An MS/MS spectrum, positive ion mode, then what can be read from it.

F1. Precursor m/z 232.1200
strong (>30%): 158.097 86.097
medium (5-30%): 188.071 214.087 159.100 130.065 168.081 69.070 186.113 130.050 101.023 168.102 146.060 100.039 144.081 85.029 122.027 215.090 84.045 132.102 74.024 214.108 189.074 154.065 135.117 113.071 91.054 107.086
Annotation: Low-mass fragments fit 158.097 C11H12N+, 130.050 C5H8NO3+, 113.071 C5H9N2O+, 107.086 C8H11+, 101.023 C4H5O3+, 100.039 C4H6NO2+, 86.097 C5H12N+, 85.029 C4H5O2+, 84.045 C4H6NO+, 74.024 C2H4NO2+, 69.070 C5H9+. Retention time: 1.9 min.

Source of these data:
Organism: Homo sapiens
Instrument: Q Exactive
Study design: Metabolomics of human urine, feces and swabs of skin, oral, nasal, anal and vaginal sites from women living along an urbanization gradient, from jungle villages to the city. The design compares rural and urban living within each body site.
Sample metadata: method: C18 positive ESI, Q Exactive; clinical group: healthy; material: urine; extract: methanol
Data set: Amerindians UrbanizationGradient
Tags: feces, urine, skin, urban
Accession: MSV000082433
